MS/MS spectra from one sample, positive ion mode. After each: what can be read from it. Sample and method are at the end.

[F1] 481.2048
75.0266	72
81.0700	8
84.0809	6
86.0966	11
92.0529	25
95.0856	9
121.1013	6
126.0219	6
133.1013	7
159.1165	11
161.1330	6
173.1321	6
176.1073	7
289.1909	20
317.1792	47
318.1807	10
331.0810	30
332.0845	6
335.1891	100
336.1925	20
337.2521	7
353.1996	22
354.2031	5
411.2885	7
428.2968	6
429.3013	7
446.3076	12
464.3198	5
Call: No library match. No formula scored well. By mass alone: 173.1321 C13H17+, 161.1330 C12H17+, 159.1165 C12H15+, 133.1013 C10H13+, 121.1013 C9H13+, 95.0856 C7H11+, 86.0966 C5H12N+, 84.0809 C5H10N+, 81.0700 C6H9+. Observed at 4.2 min.

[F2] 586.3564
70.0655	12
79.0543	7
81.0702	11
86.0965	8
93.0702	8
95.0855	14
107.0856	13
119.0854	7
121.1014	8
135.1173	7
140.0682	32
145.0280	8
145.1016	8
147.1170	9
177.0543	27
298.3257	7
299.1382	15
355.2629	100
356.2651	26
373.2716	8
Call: Composition C30H52NO10+; not identified further. A better scan would help confirm this. Some main peaks are unassigned, so the spectrum may be mixed. Observed at 4.2 min.

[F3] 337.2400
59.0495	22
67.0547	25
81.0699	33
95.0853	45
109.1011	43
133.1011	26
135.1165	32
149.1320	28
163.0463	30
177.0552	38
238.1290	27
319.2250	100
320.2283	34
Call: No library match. No formula scored well. By mass alone: 149.1320 C11H17+, 135.1165 C10H15+, 133.1011 C10H13+, 109.1011 C8H13+, 95.0853 C7H11+, 81.0699 C6H9+, 67.0547 C5H7+, 59.0495 C3H7O+. Observed at 4.2 min.

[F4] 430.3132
60.0813	20	C3H10N+
67.0548	12	C5H7+
69.0703	13	C5H9+
81.0702	31	C6H9+
83.0860	12	C6H11+
85.0285	88	C4H5O2+
93.0700	13	C7H9+
95.0857	49	C7H11+
105.0702	13	C8H9+
107.0854	20	C8H11+
109.1015	25	C8H13+
121.1012	22	C9H13+
123.1169	12	C9H15+
133.1015	24	C10H13+
134.0272	13
135.1167	29	C10H15+
145.1012	27	C11H13+
147.1169	30	C11H15+
149.1328	13	C11H17+
159.1176	23	C12H15+
161.1326	26	C12H17+
287.2218	29	C16H31O4+
353.2490	40
371.2599	25
389.2674	100
390.2715	34
413.3039	13
430.3166	92	C23H44NO6+ (precursor)
Call: Composition C23H44NO6+; not identified further. A better scan would help confirm this. Confidence 0.93. Observed at 4.2 min.

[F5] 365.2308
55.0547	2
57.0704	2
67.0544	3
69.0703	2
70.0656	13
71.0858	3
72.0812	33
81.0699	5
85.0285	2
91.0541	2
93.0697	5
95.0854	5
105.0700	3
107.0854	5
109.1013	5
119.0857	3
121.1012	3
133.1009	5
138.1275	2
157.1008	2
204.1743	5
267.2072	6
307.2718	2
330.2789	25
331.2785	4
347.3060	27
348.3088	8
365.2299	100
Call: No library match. No formula scored well. By mass alone: 157.1008 C12H13+, 138.1275 C9H16N+, 133.1009 C10H13+, 121.1012 C9H13+, 119.0857 C9H11+, 109.1013 C8H13+, 107.0854 C8H11+, 105.0700 C8H9+, 95.0854 C7H11+, 93.0697 C7H9+, 91.0541 C7H7+, 85.0285 C4H5O2+, 81.0699 C6H9+, 72.0812 C4H10N+, 71.0858 C5H11+, 70.0656 C4H8N+, 69.0703 C5H9+, 67.0544 C5H7+, 57.0704 C4H9+, 55.0547 C4H7+. Possible markers: 70.0656 (proline immonium). Observed at 4.3 min.

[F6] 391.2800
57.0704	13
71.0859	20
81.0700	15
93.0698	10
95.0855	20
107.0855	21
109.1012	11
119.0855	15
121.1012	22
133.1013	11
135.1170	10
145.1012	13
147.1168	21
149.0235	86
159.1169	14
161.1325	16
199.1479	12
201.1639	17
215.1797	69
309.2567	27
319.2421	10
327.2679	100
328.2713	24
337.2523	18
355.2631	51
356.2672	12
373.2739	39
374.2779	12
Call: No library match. No formula scored well. By mass alone: 161.1325 C12H17+, 159.1169 C12H15+, 147.1168 C11H15+, 145.1012 C11H13+, 135.1170 C10H15+, 133.1013 C10H13+, 121.1012 C9H13+, 119.0855 C9H11+, 109.1012 C8H13+, 107.0855 C8H11+, 95.0855 C7H11+, 93.0698 C7H9+, 81.0700 C6H9+, 71.0859 C5H11+, 57.0704 C4H9+. Observed at 4.4 min.

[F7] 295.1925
55.0547	5	C4H7+
67.0547	9	C5H7+
69.0703	8	C5H9+
71.0858	6	C5H11+
79.0544	4	C6H7+
81.0701	14	C6H9+
83.0858	8	C6H11+
93.0702	6	C7H9+
95.0856	9	C7H11+
97.1013	5	C7H13+
99.0805	4	C6H11O+
107.0853	7	C8H11+
109.1012	5	C8H13+
111.0808	8	C7H11O+
121.1012	7	C9H13+
123.0441	100	C7H7O2+
124.0473	8
125.0959	4	C8H13O+
135.1167	5	C10H15+
137.0958	4
147.1168	4
149.0598	5	C9H9O2+
149.1324	4	C11H17+
163.0757	13	C10H11O2+
249.1848	5	C16H25O2+ (loss of CH2O2)
277.1792	48	C17H25O3+ (loss of H2O)
277.2151	14
278.1826	9
Call: Ion C17H27O4+, likely [M+H]+ of C17H26O4; structure open. Confidence 0.89. Observed at 4.4 min.
Candidates for C17H26O4 [M+H]+, with the chance of each: O=C(O)CCCCCCCCCCc1cc(O)cc(O)c1 (in silico), p=17%; 11-(3,4-dihydroxyphenyl)undecanoic acid, O=C(O)CCCCCCCCCCc1ccc(O)c(O)c1, p=8%; other, p=75%

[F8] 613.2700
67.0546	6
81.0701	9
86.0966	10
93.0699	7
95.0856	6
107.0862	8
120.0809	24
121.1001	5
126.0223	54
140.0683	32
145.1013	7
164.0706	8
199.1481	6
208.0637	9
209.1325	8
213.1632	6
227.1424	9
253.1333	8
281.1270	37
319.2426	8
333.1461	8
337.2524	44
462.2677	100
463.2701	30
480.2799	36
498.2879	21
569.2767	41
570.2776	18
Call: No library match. No formula scored well. By mass alone: 145.1013 C11H13+, 120.0809 C8H10N+, 107.0862 C8H11+, 95.0856 C7H11+, 93.0699 C7H9+, 86.0966 C5H12N+, 81.0701 C6H9+, 67.0546 C5H7+. Possible markers: 120.0809 (phenylalanine immonium). Observed at 4.4 min.

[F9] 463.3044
81.0702	4	C6H9+
93.0701	3
95.0855	6	C7H11+
99.0440	8	C5H7O2+
105.0701	3
107.0857	4	C8H11+
109.1012	5	C8H13+
121.1013	5	C9H13+
127.0391	4	C6H7O3+
135.1168	4
145.1012	6	C11H13+
147.1168	7	C11H15+
157.1014	5	C12H13+
159.1170	8	C12H15+
171.1169	6	C13H15+
173.1330	3
185.1324	3
211.1484	3
253.1950	50	C19H25+
254.1979	11
270.1930	3
271.2054	100	C19H27O+
272.2088	21
289.2157	44	C19H29O2+
290.2196	8
427.2844	3
445.2926	3
463.3064	15	C27H43O6+ (precursor)
Call: Ion C27H43O6+, likely [M+H]+ of C27H42O6; structure open. Confidence 0.82. Observed at 4.4 min.

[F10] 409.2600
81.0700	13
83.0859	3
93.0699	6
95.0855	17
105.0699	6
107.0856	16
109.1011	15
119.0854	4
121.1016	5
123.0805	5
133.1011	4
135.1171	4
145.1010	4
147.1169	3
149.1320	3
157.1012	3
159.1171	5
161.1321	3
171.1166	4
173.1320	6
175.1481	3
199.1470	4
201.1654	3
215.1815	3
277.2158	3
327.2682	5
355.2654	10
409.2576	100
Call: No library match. Candidate ion formulas, none certain: C24H33N4O2+, score 0.10. By mass alone: 171.1166 C13H15+, 161.1321 C12H17+, 159.1171 C12H15+, 157.1012 C12H13+, 149.1320 C11H17+, 147.1169 C11H15+, 145.1010 C11H13+, 135.1171 C10H15+, 133.1011 C10H13+, 121.1016 C9H13+, 119.0854 C9H11+, 109.1011 C8H13+, 107.0856 C8H11+, 105.0699 C8H9+, 95.0855 C7H11+, 93.0699 C7H9+, 83.0859 C6H11+, 81.0700 C6H9+. Observed at 4.5 min.

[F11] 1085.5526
61.0289	8	C2H5O2+
71.0131	9	C3H3O2+
85.0286	39	C4H5O2+
86.0965	8
91.0391	21	C3H7O3+
95.0855	24	C7H11+
97.0286	8	C5H5O2+
101.0235	11	C4H5O3+
107.0853	9	C8H11+
109.1012	21	C8H13+
119.0857	8	C9H11+
121.1014	8	C9H13+
127.0387	60	C6H7O3+
133.1013	10	C10H13+
135.1168	8	C10H15+
141.0189	36	C6H5O4+
145.0497	81	C6H9O4+
149.1328	9	C11H17+
161.1330	8	C12H17+
177.1636	11	C13H21+
189.1636	21	C14H21+
201.1637	30	C15H21+
203.1796	24	C15H23+
217.1946	22	C16H25+
257.2274	8	C19H29+
405.3511	19	C30H45+
423.3624	100	C30H47O+
424.3665	12
Call: Ion C54H85O22+, likely [M+H]+ of C54H84O22; structure open. Confidence 0.71. Observed at 4.5 min.
Candidates for C54H84O22 [M+H]+, with the chance of each: CC1=C(O)C(=O)CC(OC2CC(C)(C)CC3C4=CCC5C6(C)CCC(OC7OC(C(=O)O)C(O)C(O)C7OC7OC(CO)C(O)C(O)C7OC7OC(CO)C(O)C(O)C7O)C(C)(CO)C6CCC5(C)C4(C)CCC23C)O1, p=23%; CC1=C(O)C(=O)CC(OC23CCC(C)(C)CC2C2=CCC4C5(C)CCC(OC6OC(C(=O)O)C(O)C(O)C6OC6OC(CO)C(O)C(O)C6OC6OC(CO)C(O)C(O)C6O)C(C)(CO)C5CCC4(C)C2(C)CC3C)O1, p=3%; other, p=74%

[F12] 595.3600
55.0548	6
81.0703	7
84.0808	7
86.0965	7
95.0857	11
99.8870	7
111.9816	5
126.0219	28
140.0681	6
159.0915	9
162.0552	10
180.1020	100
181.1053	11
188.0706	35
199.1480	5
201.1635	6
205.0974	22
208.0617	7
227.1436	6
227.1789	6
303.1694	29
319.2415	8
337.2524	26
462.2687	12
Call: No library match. No formula scored well. By mass alone: 159.0915 C10H11N2+, 95.0857 C7H11+, 86.0965 C5H12N+, 84.0808 C5H10N+, 81.0703 C6H9+, 55.0548 C4H7+. Observed at 4.5 min.

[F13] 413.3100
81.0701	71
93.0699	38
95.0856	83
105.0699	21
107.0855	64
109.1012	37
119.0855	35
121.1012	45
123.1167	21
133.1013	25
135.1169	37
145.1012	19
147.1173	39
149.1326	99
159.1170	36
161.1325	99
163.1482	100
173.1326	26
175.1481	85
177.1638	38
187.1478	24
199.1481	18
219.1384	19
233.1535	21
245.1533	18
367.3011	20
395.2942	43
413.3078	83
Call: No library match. Candidate ion formulas, none certain: C24H45O3S+, score 0.18. By mass alone: 173.1326 C13H17+, 163.1482 C12H19+, 161.1325 C12H17+, 159.1170 C12H15+, 149.1326 C11H17+, 147.1173 C11H15+, 145.1012 C11H13+, 135.1169 C10H15+, 133.1013 C10H13+, 123.1167 C9H15+, 121.1012 C9H13+, 119.0855 C9H11+, 109.1012 C8H13+, 107.0855 C8H11+, 105.0699 C8H9+, 95.0856 C7H11+, 93.0699 C7H9+, 81.0701 C6H9+. Observed at 4.6 min.

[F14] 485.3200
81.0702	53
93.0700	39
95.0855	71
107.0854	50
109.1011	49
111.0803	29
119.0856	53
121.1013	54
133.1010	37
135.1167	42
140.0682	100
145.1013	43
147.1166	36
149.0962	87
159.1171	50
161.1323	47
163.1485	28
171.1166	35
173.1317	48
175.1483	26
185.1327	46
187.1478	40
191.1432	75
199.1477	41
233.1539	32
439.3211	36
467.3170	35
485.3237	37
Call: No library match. No formula scored well. By mass alone: 171.1166 C13H15+, 163.1485 C12H19+, 161.1323 C12H17+, 159.1171 C12H15+, 147.1166 C11H15+, 145.1013 C11H13+, 135.1167 C10H15+, 133.1010 C10H13+, 121.1013 C9H13+, 119.0856 C9H11+, 109.1011 C8H13+, 107.0854 C8H11+, 95.0855 C7H11+, 93.0700 C7H9+, 81.0702 C6H9+. Observed at 4.6 min.

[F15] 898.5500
53.0392	11	C4H5+
69.0339	10	C4H5O+
72.0811	4
81.0335	23	C5H5O+
85.0287	7	C4H5O2+
86.0965	25
91.9268	4
95.0856	5	C7H11+
97.0283	26	C5H5O2+
99.0441	6	C5H7O2+
103.0392	3
109.0285	97	C6H5O2+
110.0317	3
115.0385	4
121.1007	4
127.0390	100	C6H7O3+
169.0497	23	C8H9O4+
175.1484	5	C13H19+
185.1289	7
187.0599	73	C8H11O5+
223.0609	5	C11H11O5+
229.0709	14	C10H13O6+
247.0809	48	C10H15O7+
284.1981	4
379.1248	6	C15H23O11+
447.3497	4
565.4609	3
818.3809	4
Call: Ion formula probably C47H80NO15+. Confidence 0.66. Observed at 4.8 min.

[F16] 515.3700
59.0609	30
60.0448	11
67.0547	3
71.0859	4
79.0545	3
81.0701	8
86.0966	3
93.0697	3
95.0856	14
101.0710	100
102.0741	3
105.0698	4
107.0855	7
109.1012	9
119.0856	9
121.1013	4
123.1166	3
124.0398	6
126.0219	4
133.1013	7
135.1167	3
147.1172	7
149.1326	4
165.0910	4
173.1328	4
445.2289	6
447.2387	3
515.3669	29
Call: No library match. Candidate ion formulas, none certain: C27H51N2O7+, score 0.11. By mass alone: 147.1172 C11H15+, 133.1013 C10H13+, 124.0398 C6H6NO2+, 119.0856 C9H11+, 109.1012 C8H13+, 107.0855 C8H11+, 101.0710 C4H9N2O+, 95.0856 C7H11+, 81.0701 C6H9+, 60.0448 C2H6NO+, 59.0609 C2H7N2+. Observed at 4.8 min.

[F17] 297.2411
67.0546	15	C5H7+
69.0702	5	C5H9+
71.0858	18	C5H11+
81.0701	26	C6H9+
83.0857	7	C6H11+
85.1013	6	C6H13+
93.0700	6	C7H9+
95.0856	22	C7H11+
97.1011	6	C7H13+
99.0805	19	C6H11O+
103.0542	9	C8H7+
107.0856	7	C8H11+
109.1012	14	C8H13+
113.0961	6	C7H13O+
119.0856	4	C9H11+
121.1012	7	C9H13+
123.1167	5	C9H15+
131.0492	100
133.1010	4	C10H13+
135.1168	7	C10H15+
147.1169	13	C11H15+
149.1325	4	C11H17+
153.1278	4	C10H17O+
243.2116	5	C18H27+ (loss of 3 H2O)
261.2212	9	C18H29O+ (loss of 2 H2O)
279.2314	27	C18H31O2+ (loss of H2O)
280.2341	6
280.2633	6
Call: Composition C18H33O3+; not identified further. Confidence 1.00. Observed at 4.8 min.

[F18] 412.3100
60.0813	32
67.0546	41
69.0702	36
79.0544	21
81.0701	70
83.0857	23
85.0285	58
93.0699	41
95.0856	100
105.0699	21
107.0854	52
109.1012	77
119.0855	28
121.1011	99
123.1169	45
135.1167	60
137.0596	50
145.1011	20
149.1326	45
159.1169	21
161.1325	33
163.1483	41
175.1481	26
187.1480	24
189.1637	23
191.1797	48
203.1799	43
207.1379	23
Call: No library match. No formula scored well. By mass alone: 163.1483 C12H19+, 161.1325 C12H17+, 159.1169 C12H15+, 149.1326 C11H17+, 145.1011 C11H13+, 135.1167 C10H15+, 123.1169 C9H15+, 121.1011 C9H13+, 119.0855 C9H11+, 109.1012 C8H13+, 107.0854 C8H11+, 105.0699 C8H9+, 95.0856 C7H11+, 93.0699 C7H9+, 85.0285 C4H5O2+, 83.0857 C6H11+, 81.0701 C6H9+, 79.0544 C6H7+, 69.0702 C5H9+, 67.0546 C5H7+, 60.0813 C3H10N+. Possible markers: 85.0285 (the acylcarnitine marker). Observed at 4.8 min.

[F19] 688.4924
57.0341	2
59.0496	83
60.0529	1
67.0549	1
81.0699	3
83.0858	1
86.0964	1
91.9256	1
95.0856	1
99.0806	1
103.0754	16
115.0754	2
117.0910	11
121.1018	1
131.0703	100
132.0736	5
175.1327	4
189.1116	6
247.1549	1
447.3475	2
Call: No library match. Candidate ion formulas, none certain: C37H71NO8P+, score 0.54; C44H66NO5+, score 0.11. If right, neutral C37H70NO8P, [M+H]+. If C37H71NO8P+: fragment formulas: 189.1116 C9H17O4+, 175.1327 C9H19O3+, 131.0703 C6H11O3+, 117.0910 C6H13O2+, 103.0754 C5H11O2+, 59.0496 C3H7O+. Observed at 4.9 min.

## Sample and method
Organism: Mus musculus
MS platform: Q Exactive
Study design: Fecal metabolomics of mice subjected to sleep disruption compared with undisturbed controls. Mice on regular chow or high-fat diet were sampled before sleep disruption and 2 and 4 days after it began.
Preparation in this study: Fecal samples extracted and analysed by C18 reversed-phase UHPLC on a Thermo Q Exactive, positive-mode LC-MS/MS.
Time: day 2 of sleep disruption
Method: C18 RP UHPLC, Q Exactive, positive mode
Strain: C57BL/6N
Treatment: sleep disruption
Latitude and longitude as deposited: 42.06 N, 87.67 W
Material: feces
Medium: regular chow diet
Title: ONR MouseStudy
Keywords: Sleep Disruption
